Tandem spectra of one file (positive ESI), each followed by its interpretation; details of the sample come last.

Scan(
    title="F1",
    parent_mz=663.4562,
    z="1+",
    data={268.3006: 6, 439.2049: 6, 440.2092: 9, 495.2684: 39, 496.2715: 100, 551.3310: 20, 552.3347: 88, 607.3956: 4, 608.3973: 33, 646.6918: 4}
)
[M+H]+ of C42H63O4P, probably Tris(2,4-di-tert-butylphenyl)phosphate, CC(C)(C)c1ccc(OP(=O)(Oc2ccc(C(C)(C)C)cc2C(C)(C)C)Oc2ccc(C(C)(C)C)cc2C(C)(C)C)c(C(C)(C)C)c1. RT 1607 s.

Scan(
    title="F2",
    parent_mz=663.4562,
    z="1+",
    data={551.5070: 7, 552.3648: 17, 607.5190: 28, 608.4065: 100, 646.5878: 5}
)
Composition C42H64O4P+; not identified further. This scan alone may not settle the call. Some main peaks are unassigned, so the spectrum may be mixed. RT 1608 s.

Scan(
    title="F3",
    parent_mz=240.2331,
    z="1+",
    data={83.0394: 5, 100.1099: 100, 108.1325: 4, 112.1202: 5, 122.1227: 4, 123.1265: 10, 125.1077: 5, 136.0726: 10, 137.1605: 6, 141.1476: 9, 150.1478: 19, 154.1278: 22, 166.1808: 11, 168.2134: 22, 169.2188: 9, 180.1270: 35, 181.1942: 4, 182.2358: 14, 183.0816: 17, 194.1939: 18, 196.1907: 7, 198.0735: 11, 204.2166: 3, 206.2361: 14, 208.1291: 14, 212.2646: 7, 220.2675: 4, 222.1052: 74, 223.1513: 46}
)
Ion formula probably C15H30NO+. Some main peaks are unassigned, so the spectrum may be mixed. RT 1610 s.

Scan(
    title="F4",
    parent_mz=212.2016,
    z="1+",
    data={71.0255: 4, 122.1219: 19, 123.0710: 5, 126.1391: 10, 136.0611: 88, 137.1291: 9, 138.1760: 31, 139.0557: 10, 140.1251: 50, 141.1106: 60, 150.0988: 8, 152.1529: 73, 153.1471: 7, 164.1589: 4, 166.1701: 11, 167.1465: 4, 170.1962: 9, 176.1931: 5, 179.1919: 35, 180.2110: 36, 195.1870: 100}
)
Ion formula probably C13H26NO+. Some main peaks are unassigned, so the spectrum may be mixed. RT 1611 s.

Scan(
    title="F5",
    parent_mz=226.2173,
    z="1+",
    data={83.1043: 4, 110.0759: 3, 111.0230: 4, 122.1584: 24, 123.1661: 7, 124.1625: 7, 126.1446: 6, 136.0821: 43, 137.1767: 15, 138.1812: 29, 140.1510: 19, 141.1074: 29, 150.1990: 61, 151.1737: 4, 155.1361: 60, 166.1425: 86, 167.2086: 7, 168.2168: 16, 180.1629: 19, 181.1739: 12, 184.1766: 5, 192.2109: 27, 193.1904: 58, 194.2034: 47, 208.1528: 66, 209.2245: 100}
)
Ion formula probably C14H28NO+. This scan alone may not settle the call. Some main peaks are unassigned, so the spectrum may be mixed. RT 1611 s.

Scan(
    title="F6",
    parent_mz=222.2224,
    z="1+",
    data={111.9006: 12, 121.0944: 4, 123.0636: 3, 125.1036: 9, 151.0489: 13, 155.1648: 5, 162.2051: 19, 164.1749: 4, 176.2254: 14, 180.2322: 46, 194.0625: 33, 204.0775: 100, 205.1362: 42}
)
Ion formula probably C15H28N+. This scan alone may not settle the call. Some main peaks are unassigned, so the spectrum may be mixed. RT 1611 s.

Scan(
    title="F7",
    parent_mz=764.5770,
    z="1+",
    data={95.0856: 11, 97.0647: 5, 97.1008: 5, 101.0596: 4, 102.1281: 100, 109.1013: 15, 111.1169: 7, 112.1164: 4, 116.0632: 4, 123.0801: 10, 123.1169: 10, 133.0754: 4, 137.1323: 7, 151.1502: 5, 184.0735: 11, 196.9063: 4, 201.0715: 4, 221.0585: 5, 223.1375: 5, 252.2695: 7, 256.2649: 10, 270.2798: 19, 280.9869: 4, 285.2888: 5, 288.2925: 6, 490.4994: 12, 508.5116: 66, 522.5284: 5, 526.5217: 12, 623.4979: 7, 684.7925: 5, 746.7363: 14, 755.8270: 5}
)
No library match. No formula scored well. Fragments with one fitting formula: 137.1323 C10H17+, 123.1169 C9H15+, 111.1169 C8H15+, 109.1013 C8H13+, 102.1281 C6H16N+, 97.1008 C7H13+, 95.0856 C7H11+. RT 1612 s.

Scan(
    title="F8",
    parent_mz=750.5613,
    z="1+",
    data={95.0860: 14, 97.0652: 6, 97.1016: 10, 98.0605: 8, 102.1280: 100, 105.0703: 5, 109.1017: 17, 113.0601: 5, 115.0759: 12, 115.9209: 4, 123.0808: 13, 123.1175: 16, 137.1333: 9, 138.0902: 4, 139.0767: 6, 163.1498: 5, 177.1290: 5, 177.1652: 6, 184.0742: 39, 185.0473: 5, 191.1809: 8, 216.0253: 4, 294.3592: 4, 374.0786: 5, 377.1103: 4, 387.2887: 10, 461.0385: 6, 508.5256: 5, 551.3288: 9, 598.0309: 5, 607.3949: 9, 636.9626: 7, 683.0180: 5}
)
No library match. No formula scored well. Fragments with one fitting formula: 139.0767 C8H11O2+, 137.1333 C10H17+, 123.1175 C9H15+, 109.1017 C8H13+, 105.0703 C8H9+, 102.1280 C6H16N+, 97.1016 C7H13+, 95.0860 C7H11+. RT 1613 s.

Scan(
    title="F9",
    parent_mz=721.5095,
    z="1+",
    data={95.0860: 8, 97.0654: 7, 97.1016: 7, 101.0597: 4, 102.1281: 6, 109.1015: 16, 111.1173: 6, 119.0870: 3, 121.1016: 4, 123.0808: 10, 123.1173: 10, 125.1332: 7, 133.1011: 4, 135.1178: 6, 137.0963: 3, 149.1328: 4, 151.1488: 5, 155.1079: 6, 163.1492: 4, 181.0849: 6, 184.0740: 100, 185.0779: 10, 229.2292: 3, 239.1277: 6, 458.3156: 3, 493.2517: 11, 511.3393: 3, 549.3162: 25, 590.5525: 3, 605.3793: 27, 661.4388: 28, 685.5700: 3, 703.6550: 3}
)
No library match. No formula scored well. Fragments with one fitting formula: 155.1079 C9H15O2+, 151.1488 C11H19+, 135.1178 C10H15+, 125.1332 C9H17+, 123.1173 C9H15+, 111.1173 C8H15+, 109.1015 C8H13+, 102.1281 C6H16N+, 97.1016 C7H13+, 97.0654 C6H9O+, 95.0860 C7H11+. RT 1613 s.

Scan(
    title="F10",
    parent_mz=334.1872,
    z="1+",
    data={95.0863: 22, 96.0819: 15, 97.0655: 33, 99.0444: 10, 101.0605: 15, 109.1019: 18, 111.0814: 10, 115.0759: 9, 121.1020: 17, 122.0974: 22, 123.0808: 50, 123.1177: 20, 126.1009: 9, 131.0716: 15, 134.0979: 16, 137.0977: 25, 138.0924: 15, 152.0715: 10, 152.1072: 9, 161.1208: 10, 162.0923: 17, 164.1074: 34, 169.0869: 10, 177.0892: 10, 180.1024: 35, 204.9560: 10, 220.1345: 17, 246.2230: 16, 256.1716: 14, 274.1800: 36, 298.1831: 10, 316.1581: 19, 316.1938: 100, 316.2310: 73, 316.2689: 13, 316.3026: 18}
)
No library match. No formula scored well. Fragments with one fitting formula: 138.0924 C8H12NO+, 134.0979 C9H12N+, 131.0716 C6H11O3+, 123.1177 C9H15+, 122.0974 C8H12N+, 121.1020 C9H13+, 111.0814 C7H11O+, 109.1019 C8H13+, 101.0605 C5H9O2+, 97.0655 C6H9O+, 96.0819 C6H10N+, 95.0863 C7H11+. RT 1616 s.

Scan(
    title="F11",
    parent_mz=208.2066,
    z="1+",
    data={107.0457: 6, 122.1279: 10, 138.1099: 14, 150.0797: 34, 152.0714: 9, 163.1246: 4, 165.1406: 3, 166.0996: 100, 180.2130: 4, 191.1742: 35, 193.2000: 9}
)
Ion formula probably C14H26N+. This scan alone may not settle the call. Some main peaks are unassigned, so the spectrum may be mixed. RT 1617 s.

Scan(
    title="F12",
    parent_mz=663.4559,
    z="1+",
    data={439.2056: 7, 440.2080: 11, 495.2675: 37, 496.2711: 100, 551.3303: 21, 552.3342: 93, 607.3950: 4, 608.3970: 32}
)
[M+H]+ of C42H63O4P, probably Tris(2,4-di-tert-butylphenyl)phosphate, CC(C)(C)c1ccc(OP(=O)(Oc2ccc(C(C)(C)C)cc2C(C)(C)C)Oc2ccc(C(C)(C)C)cc2C(C)(C)C)c(C(C)(C)C)c1. RT 1617 s.

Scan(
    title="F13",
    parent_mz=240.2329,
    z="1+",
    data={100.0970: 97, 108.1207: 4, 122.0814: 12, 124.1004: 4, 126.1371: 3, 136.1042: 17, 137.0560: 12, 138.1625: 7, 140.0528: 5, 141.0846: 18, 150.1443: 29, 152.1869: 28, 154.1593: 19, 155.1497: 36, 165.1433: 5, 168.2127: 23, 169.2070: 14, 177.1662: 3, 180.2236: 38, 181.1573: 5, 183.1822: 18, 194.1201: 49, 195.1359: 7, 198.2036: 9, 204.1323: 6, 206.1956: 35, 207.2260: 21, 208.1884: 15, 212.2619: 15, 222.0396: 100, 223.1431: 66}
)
Ion formula probably C15H30NO+. Some main peaks are unassigned, so the spectrum may be mixed. RT 1618 s.

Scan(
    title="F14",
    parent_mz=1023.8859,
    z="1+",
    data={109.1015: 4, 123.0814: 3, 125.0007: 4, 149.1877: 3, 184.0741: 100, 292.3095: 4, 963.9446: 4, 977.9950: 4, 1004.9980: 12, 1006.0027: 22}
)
Ion formula probably C61H120N2O7P+. RT 1620 s.
Peaks:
  109.1015 = C8H13+
  184.0741 = C5H15NO4P+

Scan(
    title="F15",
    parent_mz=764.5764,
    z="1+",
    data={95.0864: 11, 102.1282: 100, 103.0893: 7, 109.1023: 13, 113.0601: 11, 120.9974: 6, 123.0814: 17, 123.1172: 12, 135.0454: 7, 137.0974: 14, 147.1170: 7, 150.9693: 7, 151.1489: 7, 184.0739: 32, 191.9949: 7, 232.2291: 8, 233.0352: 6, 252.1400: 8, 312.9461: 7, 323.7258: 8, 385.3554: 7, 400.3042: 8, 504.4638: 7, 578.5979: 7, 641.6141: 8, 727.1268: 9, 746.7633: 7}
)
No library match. No formula scored well. Fragments with one fitting formula: 151.1489 C11H19+, 147.1170 C11H15+, 137.0974 C9H13O+, 123.1172 C9H15+, 123.0814 C8H11O+, 109.1023 C8H13+, 102.1282 C6H16N+, 95.0864 C7H11+. RT 1621 s.

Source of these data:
Sample origin: Homo sapiens
Acquired on: LTQ Orbitrap Velos
Preparation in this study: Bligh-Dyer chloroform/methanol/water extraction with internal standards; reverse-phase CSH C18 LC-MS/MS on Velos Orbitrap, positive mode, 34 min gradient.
Time: 24 h
Treatment: mock infection
Strain: HEK293T-ACE2
Material: cells
Title: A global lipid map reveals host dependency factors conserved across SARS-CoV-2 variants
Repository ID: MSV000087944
